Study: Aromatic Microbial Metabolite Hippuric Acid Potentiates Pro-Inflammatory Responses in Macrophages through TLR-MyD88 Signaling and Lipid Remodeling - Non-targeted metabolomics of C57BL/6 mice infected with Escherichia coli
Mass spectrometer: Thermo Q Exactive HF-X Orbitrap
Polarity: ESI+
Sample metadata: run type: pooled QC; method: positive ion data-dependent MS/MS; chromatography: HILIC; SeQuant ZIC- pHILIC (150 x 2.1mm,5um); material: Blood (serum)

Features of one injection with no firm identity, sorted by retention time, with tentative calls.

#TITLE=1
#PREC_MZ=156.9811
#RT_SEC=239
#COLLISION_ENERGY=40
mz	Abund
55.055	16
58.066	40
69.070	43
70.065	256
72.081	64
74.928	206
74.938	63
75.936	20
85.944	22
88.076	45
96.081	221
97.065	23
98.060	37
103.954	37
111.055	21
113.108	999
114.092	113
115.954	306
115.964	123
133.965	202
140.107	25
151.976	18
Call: No annotation. The spectrum may be mixed.

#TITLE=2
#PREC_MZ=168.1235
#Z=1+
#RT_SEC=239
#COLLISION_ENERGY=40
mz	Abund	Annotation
58.066	49
89.060	999	C4H9O2+ (C2H9NO2 lost)
98.060	75
107.071	39
123.011	122
133.086	100	C6H13O3+ (H2O + NH3 lost)
138.055	31
150.055	100
151.097	505	C6H15O4+ (NH3 lost)
Call: Tentatively Triethylene glycol, OCCOCCOCCO or a related isomer (C6H14O4, [M+NH4]+). Likely class: Organooxygen compounds. (p = 0.52).
Structure candidates for C6H14O4 [M+NH4]+, most likely first: Triethylene glycol, OCCOCCOCCO (0.49); not listed (0.51)

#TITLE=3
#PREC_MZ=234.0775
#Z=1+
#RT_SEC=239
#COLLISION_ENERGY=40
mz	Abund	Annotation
60.081	18
81.070	17
83.049	30	C5H7O+
85.029	207	C4H5O2+
86.032	116
87.033	125
95.085	17
101.060	31	C5H9O2+
111.045	102	C6H7O2+
112.074	143	C4H11NNaO+
131.068	24
133.955	15
144.993	685	C3H6NaO3S+ (C4H11NO lost)
155.071	105
173.082	127
174.085	17
175.086	42
183.020	15
198.110	15
199.097	17
217.108	411
234.078	999	precursor
Call: [M+Na]+ of C7H17NO4S; best candidate, uncertain: C[N+](C)(CCO)CCCS(=O)(=O)[O-]. (p = 0.53).
Structure candidates for C7H17NO4S [M+Na]+, most likely first: C[N+](C)(CCO)CCCS(=O)(=O)[O-] (0.53); not listed (0.47)

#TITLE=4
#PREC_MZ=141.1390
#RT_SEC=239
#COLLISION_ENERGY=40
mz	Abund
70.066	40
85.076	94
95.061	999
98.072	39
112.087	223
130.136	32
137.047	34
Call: Best ion formula, uncertain: C8H17N2+. Much of the strong signal is not assigned to this ion. The spectrum may be mixed.

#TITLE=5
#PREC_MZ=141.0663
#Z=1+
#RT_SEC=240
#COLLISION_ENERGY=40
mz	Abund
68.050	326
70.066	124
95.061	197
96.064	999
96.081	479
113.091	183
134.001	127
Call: The ion is C6H9N2O2+. Much of the strong signal is not assigned to this ion.

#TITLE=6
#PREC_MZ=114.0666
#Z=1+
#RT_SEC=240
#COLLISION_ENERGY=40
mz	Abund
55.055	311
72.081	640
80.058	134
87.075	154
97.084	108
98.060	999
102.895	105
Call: The ion is C4H8N3O+. This scan alone may not settle the call. Much of the strong signal is not assigned to this ion.

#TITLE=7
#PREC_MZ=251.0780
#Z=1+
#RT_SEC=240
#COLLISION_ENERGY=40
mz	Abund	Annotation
53.039	19
59.050	36
77.039	36
88.040	26
89.061	15
95.050	118	C6H7O+
98.984	144
105.045	42	C6H5N2+
123.992	17
137.046	999	C5H5N4O+
146.060	28
149.024	115	C8H5O3+
152.063	48
153.070	73
175.015	22
177.054	17
205.136	18
209.118	21
209.901	17
223.977	22
233.037	51
241.988	36
Call: Best ion formula, uncertain: C10H11N4O4+. (p = 0.58) The spectrum may be mixed.
Structure candidates, most likely first: Inosine, O=c1nc[nH]c2c1ncn2C1OC(CO)C(O)C1O as [M+H-H2O]+ (0.09); 3-hydroxy-5-(6-oxo-1H-purin-9-yl)oxolane-2-carbaldehyde, O=CC1OC(n2cnc3c(O)ncnc32)CC1O as [M+H]+ (in silico) (0.05); O=c1[nH]cnc2c1ncn2C1OC(CO)=CC1O as [M+H]+ (0.04); not listed (0.82)

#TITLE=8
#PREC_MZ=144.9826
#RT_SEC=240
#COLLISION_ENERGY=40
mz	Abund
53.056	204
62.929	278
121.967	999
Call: Likely inorganic or metal-containing ion. This scan alone may not settle the call. (p = 0.78)

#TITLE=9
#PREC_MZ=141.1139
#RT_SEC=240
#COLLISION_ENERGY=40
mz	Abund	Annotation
58.065	21
70.065	29
71.061	14
72.081	11
85.076	98	C4H9N2+ (C2H4N2 lost)
95.061	999	C5H7N2+ (CH6N2 lost)
96.068	25
96.081	14
98.072	42	C4H8N3+ (C2H5N lost)
98.096	13
108.127	10
112.087	192	C5H10N3+ (CH3N lost)
141.114	208	precursor
Call: [M+H]+ of C6H12N4; best candidate, uncertain: Methenamine, C1N2CN3CN1CN(C2)C3. (p = 0.63) The spectrum may be mixed.
Structure candidates for C6H12N4 [M+H]+, most likely first: Methenamine, C1N2CN3CN1CN(C2)C3 (0.63); 1,3,5,7-tetrazatricyclo[5.1.1.13,5]decane, C1N2CN1CN1CN(C1)C2 (0.11); 1,2,3,4,5,6,7,8-octahydropyrazino[2,3-b]pyrazine, C1CNC2=C(N1)NCCN2 (0.05); 1,3,5-triazatricyclo[3.3.1.03,7]nonan-7-amine, NC12CN3CN(CN1C3)C2 (0.05); not listed (0.16)

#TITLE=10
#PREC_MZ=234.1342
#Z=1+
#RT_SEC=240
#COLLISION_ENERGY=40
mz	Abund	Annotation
55.055	20
60.081	35
77.980	18
83.049	39
85.029	305	C4H5O2+
86.032	126
87.033	156
89.060	30
101.060	39
111.044	138	C6H7O2+
112.074	215
129.055	26
131.069	28
144.104	22
144.993	999
155.071	188	C8H11O3+ (C2H9NO2 lost)
173.081	207	C8H13O4+ (C2H7NO lost)
174.085	28
175.086	59
217.108	564	C10H17O5+ (NH3 lost)
226.807	36
Call: The ion is C10H20NO5+. (p = 1.00) The spectrum may be mixed.

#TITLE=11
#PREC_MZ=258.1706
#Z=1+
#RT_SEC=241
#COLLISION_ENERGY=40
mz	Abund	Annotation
58.066	573	C3H8N+
67.055	20
70.065	188	C4H8N+
81.070	120	C6H9+
84.081	36
85.029	52	C4H5O2+
95.086	26
108.045	20
112.051	999
123.117	223	C9H15+
140.144	41	C9H18N+
141.103	40
169.098	53
212.096	24
213.099	76
241.092	27
258.171	957	precursor
Call: Best ion formula, uncertain: C13H24NO4+. (p = 0.50) The spectrum may be mixed.
Structure candidates for C13H23NO4 [M+H]+, most likely first: 4-oxo-4-(2,2,6,6-tetramethylpiperidin-4-yl)oxybutanoic acid, CC1(C)CC(OC(=O)CCC(=O)O)CC(C)(C)N1 (0.43); not listed (0.57)

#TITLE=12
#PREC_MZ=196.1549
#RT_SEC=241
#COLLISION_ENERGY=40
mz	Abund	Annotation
56.050	86
59.049	51	C3H7O+
70.066	58
71.073	129
72.081	999
89.060	412	C4H9O2+
90.063	390
100.076	190
125.007	344
133.086	59	C6H13O3+ (C2H9NO lost)
134.089	150
Call: Best ion formula, uncertain: C8H22NO4+. The call may need more than this one scan. (p = 0.72) The spectrum may be mixed.

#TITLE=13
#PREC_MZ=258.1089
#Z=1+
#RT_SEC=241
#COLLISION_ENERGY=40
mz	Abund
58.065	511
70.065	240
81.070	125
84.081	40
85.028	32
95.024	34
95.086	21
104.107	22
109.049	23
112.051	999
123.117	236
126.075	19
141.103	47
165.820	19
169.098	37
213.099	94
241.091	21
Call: Formula candidates: C10H16N3O5+, score 0.91. If right, neutral C10H15N3O5, [M+H]+. If C10H16N3O5+: main product ions: 141.103 C7H13N2O+, 123.117 C9H15+, 112.051 C4H6N3O+, 81.070 C6H9+, 70.065 C4H8N+, 58.065 C3H8N+. Losses from the precursor: C6H10O4 to 112.051. The spectrum may be mixed.

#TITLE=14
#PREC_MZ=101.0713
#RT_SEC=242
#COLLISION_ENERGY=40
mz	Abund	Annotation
55.055	169
59.061	999	C2H7N2+ (C2H2O lost)
101.071	222	precursor
Call: C4H9N2O+; most likely C4H8N2O as [M+H]+. No structure assigned. (p = 0.89)

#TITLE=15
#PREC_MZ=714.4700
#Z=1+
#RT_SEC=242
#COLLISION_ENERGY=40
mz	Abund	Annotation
72.045	207	C3H6NO+
107.050	143	C7H7O+ hydroxybenzyl
141.066	234	C6H9N2O2+
147.082	12
149.060	69	C9H9O2+
159.077	999	C6H11N2O3+
163.112	95	C11H15O+
192.103	13
205.123	21
219.175	80	C15H23O+
253.103	12
298.957	11
307.130	266	C15H19N2O5+
325.141	30
363.193	48	C19H27N2O5+
411.274	15
455.186	13
473.193	838	C24H29N2O8+
529.258	107
585.318	16
706.751	13
Call: Likely Antioxidant 697, CC(C)(C)c1cc(CCC(=O)OCCNC(=O)C(=O)NCCOC(=O)CCc2cc(C(C)(C)C)c(O)c(C(C)(C)C)c2)cc(C(C)(C)C)c1O (C40H60N2O8, [M+NH4]+). (p = 0.87).
Structure candidates for C40H60N2O8 [M+NH4]+, most likely first: Antioxidant 697, CC(C)(C)c1cc(CCC(=O)OCCNC(=O)C(=O)NCCOC(=O)CCc2cc(C(C)(C)C)c(O)c(C(C)(C)C)c2)cc(C(C)(C)C)c1O (0.87); not listed (0.13)

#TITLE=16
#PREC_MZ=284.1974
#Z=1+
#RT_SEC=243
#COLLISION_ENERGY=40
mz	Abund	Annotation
70.065	112	C4H8N+
81.070	107	C6H9+
89.060	157
136.134	80
152.065	96
193.135	310	C11H17N2O+ (C3H9NO2 lost)
196.961	90
221.129	183	C12H17N2O2+ (C2H9NO lost)
239.139	999	C12H19N2O3+ (C2H7N lost)
239.222	91
281.290	103
284.199	118	precursor
Call: Best ion formula, uncertain: C14H26N3O3+. (p = 0.57)

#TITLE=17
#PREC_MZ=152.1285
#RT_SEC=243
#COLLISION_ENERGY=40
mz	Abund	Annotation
59.050	219	C3H7O+ (C3H11NO2 lost)
71.054	37
73.065	999	C4H9O+ (C2H9NO2 lost)
81.065	34
88.040	65
89.060	392	C4H9O2+ (C2H9NO lost)
90.063	210
92.050	43
107.049	80
108.045	83
110.060	221
117.091	42	C6H13O2+ (H2O + NH3 lost)
124.076	138
135.102	335	C6H15O3+ (NH3 lost)
136.040	135
Call: Likely 2-(2-Ethoxyethoxy)ethanol, CCOCCOCCO (C6H14O3, [M+NH4]+). This scan alone may not settle the call. (p = 0.70).
Structure candidates for C6H14O3 [M+NH4]+, most likely first: 2-(2-Ethoxyethoxy)ethanol, CCOCCOCCO (0.70); not listed (0.30)

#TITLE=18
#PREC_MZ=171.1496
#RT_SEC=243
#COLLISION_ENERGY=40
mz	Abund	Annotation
55.055	22
58.066	151	C3H8N+
67.055	14
72.045	14
72.081	17
84.081	19
89.071	14
96.069	53
96.081	30
97.076	22
108.081	85	C7H10N+ (C2H9NO lost)
109.101	16
114.092	45	C6H12NO+ (C3H7N lost)
125.072	101
125.108	999	C7H13N2+ (C2H6O lost)
126.091	52	C7H12NO+ (C2H7N lost)
142.087	34
153.103	19
153.139	13
154.087	98
154.123	48	C9H16NO+ (NH3 lost)
171.149	273	precursor
Call: C9H19N2O+; most likely C9H18N2O as [M+H]+. No structure assigned. (p = 0.77) The spectrum may be mixed.

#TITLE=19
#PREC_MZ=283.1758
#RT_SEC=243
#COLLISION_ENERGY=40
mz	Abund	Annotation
56.050	66
57.070	60	C4H9+
78.092	57
84.044	62
89.060	999	C4H9O2+
95.060	174
105.048	62
112.088	287
130.051	71
133.086	560	C6H13O3+
137.046	74
151.062	252
177.113	173	C8H17O4+
178.098	131
193.135	215
256.154	82
Call: Likely Hexaethylene glycol, OCCOCCOCCOCCOCCOCCO (C12H26O7, [M+H]+). Likely class: Organooxygen compounds. (p = 0.71).
Structure candidates for C12H26O7 [M+H]+, most likely first: Hexaethylene glycol, OCCOCCOCCOCCOCCOCCO (0.71); not listed (0.29)

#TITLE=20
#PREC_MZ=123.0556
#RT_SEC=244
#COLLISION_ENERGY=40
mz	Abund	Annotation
68.047	13
78.034	13	C5H4N+ (CH3NO lost)
80.050	142	C5H6N+ (HNCO lost)
81.070	54
95.086	21
96.045	58	C5H6NO+ (HCN lost)
123.056	999	precursor
Call: [M+H]+ of C6H6N2O; probably Nicotinamide, NC(=O)c1cccnc1 or a near isomer. (p = 0.77).
Structure candidates for C6H6N2O [M+H]+, most likely first: Nicotinamide, NC(=O)c1cccnc1 (0.45); not listed (0.55)

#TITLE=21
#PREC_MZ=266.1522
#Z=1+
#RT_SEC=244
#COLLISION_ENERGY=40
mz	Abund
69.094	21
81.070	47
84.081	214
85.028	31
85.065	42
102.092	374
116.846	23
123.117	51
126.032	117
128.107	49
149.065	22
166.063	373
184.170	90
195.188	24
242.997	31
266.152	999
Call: Formula candidates: C12H25ClNO3+, score 0.21; C11H25NO4P+, score 0.16. Small ions: 128.107 C7H14NO+, 123.117 C9H15+, 102.092 C5H12NO+, 85.065 C5H9O+, 84.081 C5H10N+, 81.070 C6H9+. Possible markers: 84.081 (lysine or pipecolate immonium).

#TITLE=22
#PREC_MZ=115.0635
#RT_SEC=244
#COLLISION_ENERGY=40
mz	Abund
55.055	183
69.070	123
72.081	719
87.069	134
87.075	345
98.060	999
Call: Small ions: 98.060 C5H8NO+, 69.070 C5H9+, 55.055 C4H7+. The spectrum may be mixed.
